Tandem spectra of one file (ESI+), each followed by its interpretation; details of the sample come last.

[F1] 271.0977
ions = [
    (271.098,46,"C16H15O4+ (precursor)"),
    (245.069,26),
    (227.058,34),
    (225.091,100,"C15H13O2+ (CH2O2 lost)"),
    (212.082,20),
    (211.076,52,"C14H11O2+ (C2H4O2 lost)"),
    (210.068,99),
    (207.081,84,"C15H11O+ (CH2O2 + H2O lost)"),
    (197.097,27,"C14H13O+ (C2H2O3 lost)"),
    (183.080,42,"C13H11O+ (C3H4O3 lost)"),
    (182.073,51),
    (181.066,20,"C13H9O+ (C3H6O3 lost)"),
    (179.087,67,"C14H11+ (C2H4O4 lost)"),
    (178.079,37),
    (171.035,19),
    (165.069,43,"C13H9+"),
    (155.086,22,"C12H11+"),
    (131.049,31,"C9H7O+")
]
Likely formula C16H14O4 ([M+H]+, ion C16H15O4+). Confidence 0.89. RT 3.5 min.

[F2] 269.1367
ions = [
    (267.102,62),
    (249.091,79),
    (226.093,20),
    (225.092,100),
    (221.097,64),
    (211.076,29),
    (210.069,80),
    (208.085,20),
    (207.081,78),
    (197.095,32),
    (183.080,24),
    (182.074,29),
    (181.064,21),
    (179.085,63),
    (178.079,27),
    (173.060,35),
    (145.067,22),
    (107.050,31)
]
Likely calcium adduct ion: CaC12H25N2S+. Confidence 0.64. RT 3.7 min.

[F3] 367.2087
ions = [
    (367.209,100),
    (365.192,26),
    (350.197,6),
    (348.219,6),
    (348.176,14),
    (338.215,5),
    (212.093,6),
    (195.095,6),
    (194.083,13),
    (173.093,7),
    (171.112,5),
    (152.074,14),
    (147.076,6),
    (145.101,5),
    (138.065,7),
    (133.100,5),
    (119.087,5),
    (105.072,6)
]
Best ion formula, uncertain: C18H32NaO6+. A better scan would help confirm this. RT 3.9 min.

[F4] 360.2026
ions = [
    (329.104,8),
    (314.197,3),
    (311.091,4),
    (283.098,5),
    (269.083,18),
    (265.087,3),
    (251.072,5),
    (241.086,3),
    (223.076,3),
    (174.077,22,"C7H12NO4+"),
    (156.067,33,"C7H10NO3+"),
    (138.056,3),
    (129.074,7),
    (128.071,100,"C6H10NO2+"),
    (126.092,5,"C7H12NO+"),
    (110.060,5,"C6H8NO+"),
    (101.060,6,"C5H9O2+"),
    (100.076,3)
]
Likely formula C17H29NO7 ([M+H]+, ion C17H30NO7+). Confidence 0.86. RT 3.1 min.

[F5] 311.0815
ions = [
    (311.081,17,"C12H15N4O4S+ (precursor)"),
    (245.104,11,"C12H13N4O2+ (H2O2S lost)"),
    (230.081,5),
    (218.023,9,"C6H8N3O4S+ (*S(=O)(=O)Nc1cc(OC)nc(OC)n1)"),
    (173.059,9),
    (157.080,7),
    (157.049,3),
    (157.014,2),
    (156.077,100,"C6H10N3O2+ (*Nc1cc(OC)nc(OC)n1)"),
    (156.012,36,"C6H6NO2S+ (*S(=O)(=O)c1ccc(N)cc1)"),
    (155.069,7),
    (154.062,10,"C6H8N3O2+ (*Nc1cc(OC)nc(OC)n1)"),
    (141.054,4,"C7H9O3+"),
    (127.050,4,"C5H7N2O2+"),
    (109.048,2),
    (108.045,39,"C6H6NO+"),
    (92.050,15,"C6H6N+ (*c1ccc(N)cc1)")
]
Likely Sulfadimethoxine, COc1cc(NS(=O)(=O)c2ccc(N)cc2)nc(OC)n1 (C12H14N4O4S, [M+H]+). Likely class: Benzene and substituted derivatives. Confidence 0.79. RT 3.9 min.
Possible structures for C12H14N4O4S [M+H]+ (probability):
- Sulfadimethoxine, COc1cc(NS(=O)(=O)c2ccc(N)cc2)nc(OC)n1 79%
- sulphamoprine, COc1cc(OC)nc(NS(=O)(=O)c2ccc(N)cc2)n1 9%
- Sulfadoxine, COc1ncnc(NS(=O)(=O)c2ccc(N)cc2)c1OC 5%
- not listed 7%

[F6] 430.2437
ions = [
    (430.242,14,"C21H36NO8+ (precursor)"),
    (349.200,2),
    (242.139,6,"C12H20NO4+"),
    (218.126,2),
    (217.127,11),
    (216.124,100,"C10H18NO4+"),
    (176.095,3),
    (160.069,4),
    (159.066,37,"C7H11O4+ (*CCOC(=O)CCC(=O)OC)"),
    (124.120,2),
    (123.117,12,"C9H15+"),
    (115.039,8,"C5H7O3+ (*C(=O)CCC(=O)OC)"),
    (102.091,5,"C5H12NO+"),
    (99.045,5,"C5H7O2+"),
    (84.082,3)
]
Likely COC(=O)CCC(=O)OCCN1C(C)(C)CC(OC(=O)CCC(=O)OC)CC1(C)C (C21H35NO8, [M+H]+). Likely class: Carboxylic acids and derivatives. Confidence 0.78. RT 3.5 min.
Possible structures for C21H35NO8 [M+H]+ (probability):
- COC(=O)CCC(=O)OCCN1C(C)(C)CC(OC(=O)CCC(=O)OC)CC1(C)C 78%
- not listed 22%

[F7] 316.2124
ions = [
    (300.219,8),
    (257.047,12),
    (223.083,7),
    (188.074,8),
    (162.055,6,"C9H8NO2+"),
    (159.091,9),
    (133.065,7,"C9H9O+"),
    (131.091,8),
    (130.088,100,"C6H12NO2+"),
    (119.086,7,"C9H11+"),
    (113.081,6),
    (112.076,95,"C6H10NO+"),
    (102.093,6),
    (101.061,33,"C5H9O2+"),
    (100.075,7,"C5H10NO+"),
    (85.085,6),
    (84.082,92,"C5H10N+"),
    (81.070,5,"C6H9+")
]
Best ion formula, uncertain: C16H30NO5+. Confidence 0.82. RT 3.2 min.

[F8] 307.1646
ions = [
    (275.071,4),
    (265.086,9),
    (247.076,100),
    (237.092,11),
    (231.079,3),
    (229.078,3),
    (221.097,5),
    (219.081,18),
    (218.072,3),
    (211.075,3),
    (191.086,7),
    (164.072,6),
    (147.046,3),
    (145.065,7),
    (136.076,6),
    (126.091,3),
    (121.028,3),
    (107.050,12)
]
Best ion formula, uncertain: C16H23N2O4+. A better scan would help confirm this. Much of the strong signal is not assigned to this ion. RT 3.5 min.

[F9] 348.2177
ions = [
    (348.218,93,"C20H30NO4+ (precursor)"),
    (293.216,10),
    (275.201,12,"C18H27O2+ (C2H3NO2 lost)"),
    (248.165,19,"C15H22NO2+"),
    (231.160,7),
    (230.155,100,"C15H20NO+"),
    (202.160,11,"C14H20N+"),
    (149.096,12,"C10H13O+"),
    (147.119,14),
    (133.102,13,"C10H13+"),
    (125.097,16,"C8H13O+"),
    (121.102,12,"C9H13+"),
    (118.066,10,"C8H8N+"),
    (109.101,7,"C8H13+"),
    (107.086,7,"C8H11+"),
    (101.060,7,"C5H9O2+"),
    (93.069,9,"C7H9+"),
    (81.070,7,"C6H9+")
]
Likely formula C20H29NO4 ([M+H]+, ion C20H30NO4+). A better scan would help confirm this. Confidence 0.77. RT 3.8 min.

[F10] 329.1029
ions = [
    (295.098,29),
    (277.086,17),
    (268.106,11),
    (267.102,100,"C17H15O3+ (CH2O3 lost)"),
    (253.087,12,"C16H13O3+ (C2H4O3 lost)"),
    (250.096,7),
    (249.091,66,"C17H13O2+ (CH4O4 lost)"),
    (239.107,9,"C16H15O2+ (C2H2O4 lost)"),
    (231.082,7,"C17H11O+ (CH6O5 lost)"),
    (226.096,8),
    (225.091,59,"C15H13O2+"),
    (221.096,34,"C16H13O+"),
    (207.079,17,"C15H11O+"),
    (197.096,8,"C14H13O+"),
    (179.087,7,"C14H11+"),
    (173.061,12,"C11H9O2+"),
    (145.064,6,"C10H9O+"),
    (107.050,9,"C7H7O+")
]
Likely formula C18H16O6 ([M+H]+, ion C18H17O6+). Confidence 0.79. RT 3.7 min.

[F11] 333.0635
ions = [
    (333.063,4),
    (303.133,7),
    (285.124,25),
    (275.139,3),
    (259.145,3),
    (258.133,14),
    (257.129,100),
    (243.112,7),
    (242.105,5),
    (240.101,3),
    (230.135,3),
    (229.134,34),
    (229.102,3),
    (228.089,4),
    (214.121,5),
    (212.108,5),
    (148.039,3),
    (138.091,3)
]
Ion formula C12H14N4NaO4S+; adduct and structure open. This ion alone may not settle the call. Much of the strong signal is not assigned to this ion. RT 3.9 min.

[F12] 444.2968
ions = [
    (444.293,21,"C23H42NO7+ (precursor)"),
    (426.284,31,"C23H40NO6+ (H2O lost)"),
    (383.174,10),
    (302.194,10,"C15H28NO5+"),
    (291.200,12),
    (284.193,13),
    (258.171,50,"C13H24NO4+"),
    (230.178,13),
    (211.135,11),
    (188.127,8,"C9H18NO3+"),
    (177.055,16,"C10H9O3+"),
    (161.100,14),
    (160.097,100,"C7H14NO3+"),
    (143.087,9),
    (142.087,39,"C7H12NO2+"),
    (136.064,14),
    (109.103,9),
    (101.061,9,"C5H9O2+")
]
Ion formula C23H42NO7+; adduct and structure open. A better scan would help confirm this. Confidence 0.90. RT 4.1 min.

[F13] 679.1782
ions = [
    (373.062,3),
    (369.094,10),
    (353.099,24),
    (352.089,16),
    (351.208,2),
    (351.085,100),
    (350.069,5),
    (349.072,12),
    (348.159,3),
    (347.161,5,"C21H24NaO3+"),
    (347.124,4,"C20H20NaO4+"),
    (333.075,3),
    (311.092,4),
    (301.117,3),
    (295.101,3),
    (293.080,2),
    (267.103,4),
    (249.087,3)
]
Best ion formula, uncertain: C36H32NaO12+. Confidence 0.58. RT 3.5 min.

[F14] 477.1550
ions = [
    (460.153,4),
    (459.144,5,"C27H23O7+ (H2O lost)"),
    (441.134,9,"C27H21O6+ (2 H2O lost)"),
    (425.127,6),
    (424.128,31),
    (423.123,100,"C27H19O5+ (3 H2O lost)"),
    (414.144,7),
    (413.138,27,"C26H21O5+ (CH2O2 + H2O lost)"),
    (405.114,5,"C27H17O4+ (H8O4 lost)"),
    (396.133,8),
    (395.128,21,"C26H19O4+ (CH6O4 lost)"),
    (377.115,6,"C26H17O3+"),
    (371.131,7,"C24H19O4+"),
    (325.127,4),
    (252.076,4),
    (251.069,6,"C16H11O3+"),
    (211.077,3),
    (147.047,3)
]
Likely formula C27H24O8 ([M+H]+, ion C27H25O8+). Confidence 0.87. RT 3.9 min.

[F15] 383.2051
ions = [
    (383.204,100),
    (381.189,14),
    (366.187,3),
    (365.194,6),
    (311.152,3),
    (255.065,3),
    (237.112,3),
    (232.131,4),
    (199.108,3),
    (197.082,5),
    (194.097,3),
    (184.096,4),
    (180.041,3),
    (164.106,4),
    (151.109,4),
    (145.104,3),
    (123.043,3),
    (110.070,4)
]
Best ion formula, uncertain: C24H31O2S+. A better scan would help confirm this. RT 3.8 min.

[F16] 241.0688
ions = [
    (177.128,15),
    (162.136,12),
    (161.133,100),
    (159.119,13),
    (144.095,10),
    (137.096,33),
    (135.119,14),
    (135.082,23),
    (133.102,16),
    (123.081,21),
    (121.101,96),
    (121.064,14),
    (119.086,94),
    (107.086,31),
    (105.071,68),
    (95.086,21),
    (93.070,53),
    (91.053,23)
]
No annotation. RT 3.3 min.

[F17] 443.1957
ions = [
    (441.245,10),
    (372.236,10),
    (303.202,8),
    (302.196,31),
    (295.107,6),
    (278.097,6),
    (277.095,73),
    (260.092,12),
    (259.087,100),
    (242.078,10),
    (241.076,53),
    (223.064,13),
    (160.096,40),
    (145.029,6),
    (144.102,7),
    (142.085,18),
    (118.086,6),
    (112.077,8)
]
Low-mass fragments fit 118.086 C5H12NO2+, 112.077 C6H10NO+. RT 4.0 min.

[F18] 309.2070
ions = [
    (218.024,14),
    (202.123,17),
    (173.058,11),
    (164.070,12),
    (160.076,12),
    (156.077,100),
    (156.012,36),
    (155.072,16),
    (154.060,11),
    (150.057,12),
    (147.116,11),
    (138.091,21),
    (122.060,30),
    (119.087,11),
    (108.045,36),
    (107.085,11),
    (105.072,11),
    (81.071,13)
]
Low-mass fragments fit 119.087 C9H11+, 107.085 C8H11+, 81.071 C6H9+. RT 3.9 min.

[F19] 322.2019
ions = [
    (322.201,96,"C18H28NO4+ (precursor)"),
    (320.186,7),
    (302.176,6),
    (279.172,14),
    (233.167,14),
    (223.145,6),
    (222.149,47,"C13H20NO2+"),
    (205.140,19),
    (204.139,100,"C13H18NO+"),
    (204.109,5),
    (176.144,23,"C12H18N+"),
    (164.071,22,"C9H10NO2+"),
    (146.060,5,"C9H8NO+"),
    (138.090,12),
    (136.076,18,"C8H10NO+"),
    (107.087,6),
    (106.065,7,"C7H8N+"),
    (101.060,11,"C5H9O2+")
]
Best ion formula, uncertain: C18H28NO4+. Confidence 0.66. RT 3.2 min.
Possible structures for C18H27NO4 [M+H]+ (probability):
- CCCCCCC1=CC(=NOC(=O)CCCOC)C(C)=CC1=O 12%
- not listed 88%

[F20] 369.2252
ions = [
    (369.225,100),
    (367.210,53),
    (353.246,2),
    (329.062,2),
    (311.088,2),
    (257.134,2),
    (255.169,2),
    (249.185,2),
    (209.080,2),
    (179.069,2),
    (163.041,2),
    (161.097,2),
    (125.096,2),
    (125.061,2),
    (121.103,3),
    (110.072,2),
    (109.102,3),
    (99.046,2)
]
Best ion formula, uncertain: C18H34NaO6+. RT 3.9 min.

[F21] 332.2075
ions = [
    (332.208,22),
    (330.202,6),
    (274.193,3),
    (273.189,13),
    (272.187,100,"C14H26NO4+ (C2H4O2 lost)"),
    (236.164,19,"C14H22NO2+ (C2H8O4 lost)"),
    (172.133,8,"C9H18NO2+"),
    (161.098,3),
    (154.123,7,"C9H16NO+"),
    (138.095,4),
    (137.097,22,"C9H13O+"),
    (133.103,5),
    (119.087,4),
    (112.076,5,"C6H10NO+"),
    (109.102,3),
    (101.060,7,"C5H9O2+"),
    (100.076,7,"C5H10NO+"),
    (84.079,2)
]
Likely formula C16H29NO6 ([M+H]+, ion C16H30NO6+). Confidence 0.77. RT 3.1 min.

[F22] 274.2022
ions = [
    (274.203,100,"C14H28NO4+ (precursor)"),
    (239.183,6),
    (238.181,38,"C14H24NO2+ (2 H2O lost)"),
    (212.166,14,"C12H22NO2+ (C2H6O2 lost)"),
    (210.186,20,"C13H24NO+ (CH2O2 + H2O lost)"),
    (194.152,8),
    (174.148,13,"C9H20NO2+"),
    (164.043,7),
    (163.040,65),
    (156.138,31,"C9H18NO+"),
    (135.045,11,"C8H7O2+"),
    (112.076,23,"C6H10NO+"),
    (101.061,25,"C5H9O2+"),
    (100.076,29,"C5H10NO+"),
    (97.101,7,"C7H13+"),
    (93.072,5),
    (84.083,8),
    (83.050,12,"C5H7O+")
]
Likely formula C14H27NO4 ([M+H]+, ion C14H28NO4+). Likely class: Fatty Acyls. Confidence 0.97. RT 3.1 min.
Possible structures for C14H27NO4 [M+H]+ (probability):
- O=C(O)CCCCCCCCNCCCCC(=O)O (in silico) 15%
- not listed 85%

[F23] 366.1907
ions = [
    (366.190,25,"C17H29NNaO6+ (precursor)"),
    (350.213,7),
    (350.184,7),
    (349.182,21),
    (348.177,100,"C17H27NNaO5+ (H2O lost)"),
    (347.151,7),
    (343.089,11),
    (325.077,13),
    (295.092,8),
    (255.115,6),
    (249.093,9),
    (231.036,14),
    (195.114,6),
    (179.072,9,"C10H11O3+"),
    (166.086,12,"C9H12NO2+"),
    (146.060,7,"C9H8NO+"),
    (122.062,7),
    (119.085,7,"C9H11+")
]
Likely formula C17H29NO6 ([M+Na]+, ion C17H29NNaO6+). This ion alone may not settle the call. Confidence 0.90. RT 3.8 min.

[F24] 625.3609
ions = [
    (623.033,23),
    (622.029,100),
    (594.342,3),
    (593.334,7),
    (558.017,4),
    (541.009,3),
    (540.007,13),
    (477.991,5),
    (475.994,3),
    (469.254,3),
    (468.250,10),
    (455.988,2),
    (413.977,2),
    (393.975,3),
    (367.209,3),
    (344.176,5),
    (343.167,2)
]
Ion formula C34H49N4O7+; adduct and structure open. A better scan would help confirm this. Much of the strong signal is not assigned to this ion. RT 4.2 min.

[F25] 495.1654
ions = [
    (460.148,3),
    (459.144,11,"C27H23O7+ (2 H2O lost)"),
    (441.135,10,"C27H21O6+ (3 H2O lost)"),
    (431.152,3),
    (425.129,6),
    (424.127,32),
    (423.123,100,"C27H19O5+ (H8O4 lost)"),
    (414.143,7),
    (413.140,26,"C26H21O5+ (CH6O4 lost)"),
    (405.112,4,"C27H17O4+ (H10O5 lost)"),
    (396.132,5),
    (395.128,17,"C26H19O4+"),
    (385.142,3),
    (381.111,6,"C25H17O4+"),
    (371.131,5,"C24H19O4+"),
    (367.134,5,"C25H19O3+"),
    (353.117,4,"C24H17O3+"),
    (251.072,8,"C16H11O3+")
]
Best ion formula, uncertain: C27H27O9+. Confidence 0.52. RT 3.9 min.

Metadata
Organism: Ceratotherium simum simum
Acquired on: maXis
Preparation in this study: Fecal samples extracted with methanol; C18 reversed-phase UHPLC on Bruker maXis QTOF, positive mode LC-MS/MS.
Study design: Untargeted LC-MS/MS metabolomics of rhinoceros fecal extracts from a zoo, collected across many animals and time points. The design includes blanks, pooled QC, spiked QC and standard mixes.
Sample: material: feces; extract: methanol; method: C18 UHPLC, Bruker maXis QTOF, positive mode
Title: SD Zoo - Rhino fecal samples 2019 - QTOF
Keywords: rhino, transition, fecal metabolome
Accession: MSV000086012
